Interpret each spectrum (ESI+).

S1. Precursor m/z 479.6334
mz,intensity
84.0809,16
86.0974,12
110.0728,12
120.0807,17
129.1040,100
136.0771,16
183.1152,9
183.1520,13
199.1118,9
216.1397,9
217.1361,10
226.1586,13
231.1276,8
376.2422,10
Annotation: Low-mass fragments fit 84.0809 C5H10N+. Formula: undetermined. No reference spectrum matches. tR 195 s.

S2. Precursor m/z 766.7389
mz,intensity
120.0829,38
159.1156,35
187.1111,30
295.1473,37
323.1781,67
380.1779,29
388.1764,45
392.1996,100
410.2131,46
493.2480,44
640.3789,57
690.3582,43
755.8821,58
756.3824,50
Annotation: Tentative composition C52H96NO2+. Much of the strong signal is not assigned to this ion. tR 234 s.

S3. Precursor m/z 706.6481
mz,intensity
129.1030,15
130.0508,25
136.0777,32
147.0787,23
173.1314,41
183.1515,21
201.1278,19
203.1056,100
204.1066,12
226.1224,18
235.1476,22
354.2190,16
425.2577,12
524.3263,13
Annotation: Formula candidates: C45H88NO2S+ 0.64. If C45H88NO2S+: assigned ions: 226.1224 C12H20NOS+, 201.1278 C11H21OS+, 173.1314 C13H17+, 147.0787 C10H11O+. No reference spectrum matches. tR 196 s.

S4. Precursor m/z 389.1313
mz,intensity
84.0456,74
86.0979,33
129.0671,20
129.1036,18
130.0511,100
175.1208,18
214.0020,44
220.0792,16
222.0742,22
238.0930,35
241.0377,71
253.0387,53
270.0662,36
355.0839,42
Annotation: Formula: undetermined. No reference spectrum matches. tR 182 s.

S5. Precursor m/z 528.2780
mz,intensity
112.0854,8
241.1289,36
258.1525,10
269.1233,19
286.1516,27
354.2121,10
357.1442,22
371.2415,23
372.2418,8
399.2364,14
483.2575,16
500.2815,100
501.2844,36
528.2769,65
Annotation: Precursor loses CO to 500.2815, CH3NO to 483.2575, C5H7NO3 to 399.2364. Formula: undetermined. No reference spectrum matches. tR 38 s.

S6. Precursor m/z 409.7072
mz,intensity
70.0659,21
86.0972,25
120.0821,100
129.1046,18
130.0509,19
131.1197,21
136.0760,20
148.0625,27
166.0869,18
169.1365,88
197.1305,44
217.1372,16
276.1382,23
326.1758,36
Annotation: Formula: undetermined. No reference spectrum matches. tR 192 s.

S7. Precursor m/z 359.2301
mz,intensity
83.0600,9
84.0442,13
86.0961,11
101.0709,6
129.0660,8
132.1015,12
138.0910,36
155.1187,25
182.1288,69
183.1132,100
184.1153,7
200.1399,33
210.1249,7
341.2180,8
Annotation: Composition C16H31N4O5+; not identified further. Class: Carboxylic acids and derivatives. (p = 1.00). tR 140 s.
Assigned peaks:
210.1249 = C15H16N+
200.1399 = C14H18N+
138.0910 = C8H12NO+
132.1015 = C6H14NO2+
101.0709 = C4H9N2O+
86.0961 = C5H12N+
84.0442 = C4H6NO+
83.0600 = C4H7N2+

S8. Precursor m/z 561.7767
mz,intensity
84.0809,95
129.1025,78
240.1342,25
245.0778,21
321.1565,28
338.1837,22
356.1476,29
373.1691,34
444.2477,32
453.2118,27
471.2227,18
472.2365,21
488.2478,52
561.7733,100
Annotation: Low-mass fragments fit 84.0809 C5H10N+. Formula: undetermined. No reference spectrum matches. tR 144 s.

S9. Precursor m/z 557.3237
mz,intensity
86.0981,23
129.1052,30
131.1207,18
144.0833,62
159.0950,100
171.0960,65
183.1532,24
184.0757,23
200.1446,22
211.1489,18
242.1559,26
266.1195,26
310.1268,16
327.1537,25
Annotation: Formula: undetermined. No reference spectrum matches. tR 232 s.

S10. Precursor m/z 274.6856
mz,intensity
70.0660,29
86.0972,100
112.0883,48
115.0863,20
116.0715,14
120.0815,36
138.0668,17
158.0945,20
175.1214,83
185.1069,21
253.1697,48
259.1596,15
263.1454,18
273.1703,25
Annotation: Formula: undetermined. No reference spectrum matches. tR 198 s.

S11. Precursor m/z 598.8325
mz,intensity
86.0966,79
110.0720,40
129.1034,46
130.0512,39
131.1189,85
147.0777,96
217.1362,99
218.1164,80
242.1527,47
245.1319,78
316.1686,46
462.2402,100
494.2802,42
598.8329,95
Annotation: Low-mass fragments fit 86.0966 C5H12N+. Formula: undetermined. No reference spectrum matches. tR 177 s.

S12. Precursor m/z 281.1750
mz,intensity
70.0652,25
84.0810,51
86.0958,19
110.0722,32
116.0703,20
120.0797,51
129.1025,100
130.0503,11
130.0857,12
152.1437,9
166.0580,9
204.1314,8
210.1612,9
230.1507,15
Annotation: Low-mass fragments fit 130.0857 C6H12NO2+, 116.0703 C5H10NO2+, 86.0958 C5H12N+, 84.0810 C5H10N+, 70.0652 C4H8N+. Formula: undetermined. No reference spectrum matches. tR 153 s.

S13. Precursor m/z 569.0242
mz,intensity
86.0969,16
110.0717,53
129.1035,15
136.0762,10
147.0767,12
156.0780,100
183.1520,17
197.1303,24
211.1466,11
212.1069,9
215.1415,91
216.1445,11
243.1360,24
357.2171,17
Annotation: Low-mass fragments fit 86.0969 C5H12N+. Formula: undetermined. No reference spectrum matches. tR 173 s.

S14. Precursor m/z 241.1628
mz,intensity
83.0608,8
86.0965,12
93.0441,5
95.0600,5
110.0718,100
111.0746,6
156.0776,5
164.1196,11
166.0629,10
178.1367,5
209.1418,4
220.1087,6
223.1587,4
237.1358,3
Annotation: Low-mass fragments fit 86.0965 C5H12N+. Formula: undetermined. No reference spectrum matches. tR 169 s.

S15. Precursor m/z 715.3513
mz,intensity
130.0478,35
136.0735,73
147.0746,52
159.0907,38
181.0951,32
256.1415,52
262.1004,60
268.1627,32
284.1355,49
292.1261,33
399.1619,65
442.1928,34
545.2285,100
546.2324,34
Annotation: Low-mass fragments fit 147.0746 C5H11N2O3+. Formula: undetermined. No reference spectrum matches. tR 238 s.

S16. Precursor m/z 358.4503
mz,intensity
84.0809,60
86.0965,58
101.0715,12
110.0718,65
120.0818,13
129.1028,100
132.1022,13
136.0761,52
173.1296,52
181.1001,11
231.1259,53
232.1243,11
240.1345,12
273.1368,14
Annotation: Low-mass fragments fit 86.0965 C5H12N+, 84.0809 C5H10N+. Formula: undetermined. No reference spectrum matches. tR 168 s.

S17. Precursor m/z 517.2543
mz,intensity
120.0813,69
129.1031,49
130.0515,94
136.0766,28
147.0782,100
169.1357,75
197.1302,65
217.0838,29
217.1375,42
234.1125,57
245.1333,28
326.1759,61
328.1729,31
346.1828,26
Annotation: Tentative composition C21H37N6O9+. This spectrum alone may not be enough to confirm it. (p = 0.51). tR 185 s.
Assigned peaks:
346.1828 = C16H28NO7+
328.1729 = C16H26NO6+
245.1333 = C8H17N6O3+
217.1375 = C7H17N6O2+
217.0838 = C13H13O3+
197.1302 = C15H17+
147.0782 = C10H11O+

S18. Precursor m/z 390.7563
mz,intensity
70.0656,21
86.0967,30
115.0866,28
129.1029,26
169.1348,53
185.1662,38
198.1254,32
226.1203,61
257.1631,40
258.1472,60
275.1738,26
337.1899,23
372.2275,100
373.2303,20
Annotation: Low-mass fragments fit 115.0866 C5H11N2O+, 86.0967 C5H12N+, 70.0656 C4H8N+. Formula: undetermined. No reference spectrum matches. tR 165 s.

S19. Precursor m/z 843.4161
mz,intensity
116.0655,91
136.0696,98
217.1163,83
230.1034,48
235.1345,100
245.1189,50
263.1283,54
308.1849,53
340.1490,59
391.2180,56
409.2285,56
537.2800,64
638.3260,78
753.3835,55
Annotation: Formula: undetermined. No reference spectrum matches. tR 242 s.

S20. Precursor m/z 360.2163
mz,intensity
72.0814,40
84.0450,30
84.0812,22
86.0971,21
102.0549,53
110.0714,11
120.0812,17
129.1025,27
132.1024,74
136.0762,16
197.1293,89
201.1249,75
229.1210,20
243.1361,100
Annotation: Tentative composition C21H30NO4+. This spectrum alone may not be enough to confirm it. (p = 0.58). tR 166 s.
Assigned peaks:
243.1361 = C16H19O2+
229.1210 = C15H17O2+
201.1249 = C14H17O+
197.1293 = C15H17+
102.0549 = C4H8NO2+
84.0812 = C5H10N+
72.0814 = C4H10N+

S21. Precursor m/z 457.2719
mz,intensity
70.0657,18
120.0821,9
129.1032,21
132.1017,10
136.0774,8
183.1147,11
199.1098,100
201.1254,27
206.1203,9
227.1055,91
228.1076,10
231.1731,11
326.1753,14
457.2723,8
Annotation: Low-mass fragments fit 132.1017 C6H14NO2+, 70.0657 C4H8N+. Formula: undetermined. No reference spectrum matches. tR 175 s.

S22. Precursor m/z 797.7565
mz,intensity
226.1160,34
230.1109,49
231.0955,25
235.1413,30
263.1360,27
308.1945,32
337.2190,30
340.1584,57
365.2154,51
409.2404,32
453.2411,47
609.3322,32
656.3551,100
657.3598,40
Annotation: Formula: undetermined. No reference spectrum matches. tR 255 s.

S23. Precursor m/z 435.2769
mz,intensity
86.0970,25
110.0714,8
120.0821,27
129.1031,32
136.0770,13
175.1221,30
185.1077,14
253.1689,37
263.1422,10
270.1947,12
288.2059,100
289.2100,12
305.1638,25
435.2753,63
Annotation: Formula: undetermined. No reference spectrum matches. tR 173 s.

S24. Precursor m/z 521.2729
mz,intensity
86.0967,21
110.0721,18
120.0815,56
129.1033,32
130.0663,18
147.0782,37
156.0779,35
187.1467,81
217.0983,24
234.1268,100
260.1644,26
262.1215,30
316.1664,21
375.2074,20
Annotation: Tentative composition C25H38N5O7+. What was isolated is the M+1 isotope of that ion. (p = 0.51). tR 180 s.

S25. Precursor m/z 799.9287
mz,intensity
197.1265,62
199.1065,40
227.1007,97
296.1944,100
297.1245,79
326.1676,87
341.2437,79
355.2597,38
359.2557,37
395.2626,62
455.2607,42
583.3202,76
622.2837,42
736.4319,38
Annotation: Formula: undetermined. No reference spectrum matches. tR 291 s.

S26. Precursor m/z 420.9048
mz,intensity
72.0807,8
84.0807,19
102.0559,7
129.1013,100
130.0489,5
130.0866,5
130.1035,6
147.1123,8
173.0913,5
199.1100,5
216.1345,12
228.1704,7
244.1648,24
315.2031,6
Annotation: Low-mass fragments fit 84.0807 C5H10N+, 72.0807 C4H10N+. Formula: undetermined. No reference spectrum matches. tR 42 s.

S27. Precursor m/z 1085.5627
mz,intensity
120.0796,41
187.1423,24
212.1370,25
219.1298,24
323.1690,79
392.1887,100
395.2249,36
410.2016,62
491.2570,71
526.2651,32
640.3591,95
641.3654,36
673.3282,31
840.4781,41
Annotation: Formula: undetermined. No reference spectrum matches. tR 304 s.

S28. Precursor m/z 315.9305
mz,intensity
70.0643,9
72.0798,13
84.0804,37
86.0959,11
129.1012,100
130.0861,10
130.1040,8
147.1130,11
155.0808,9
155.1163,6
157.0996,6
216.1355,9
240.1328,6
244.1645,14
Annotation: Low-mass fragments fit 86.0959 C5H12N+, 84.0804 C5H10N+, 72.0798 C4H10N+, 70.0643 C4H8N+. Formula: undetermined. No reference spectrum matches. tR 37 s.

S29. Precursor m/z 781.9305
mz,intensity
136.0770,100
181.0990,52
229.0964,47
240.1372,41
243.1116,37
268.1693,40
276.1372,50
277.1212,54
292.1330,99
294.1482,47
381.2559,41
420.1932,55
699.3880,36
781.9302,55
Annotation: Formula: undetermined. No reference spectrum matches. tR 208 s.

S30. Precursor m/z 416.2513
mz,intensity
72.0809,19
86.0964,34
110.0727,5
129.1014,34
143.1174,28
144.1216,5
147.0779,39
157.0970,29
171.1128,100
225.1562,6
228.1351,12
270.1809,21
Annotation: Low-mass fragments fit 143.1174 C7H15N2O+, 86.0964 C5H12N+, 72.0809 C4H10N+. Formula: undetermined. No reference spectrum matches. tR 124 s.

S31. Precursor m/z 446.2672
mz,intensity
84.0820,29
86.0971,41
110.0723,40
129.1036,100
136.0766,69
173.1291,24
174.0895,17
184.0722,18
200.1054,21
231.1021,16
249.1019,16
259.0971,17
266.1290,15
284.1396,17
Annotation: Formula: undetermined. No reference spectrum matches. tR 181 s.

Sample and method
Organism: Mus musculus
Mass spectrometer: impact
Study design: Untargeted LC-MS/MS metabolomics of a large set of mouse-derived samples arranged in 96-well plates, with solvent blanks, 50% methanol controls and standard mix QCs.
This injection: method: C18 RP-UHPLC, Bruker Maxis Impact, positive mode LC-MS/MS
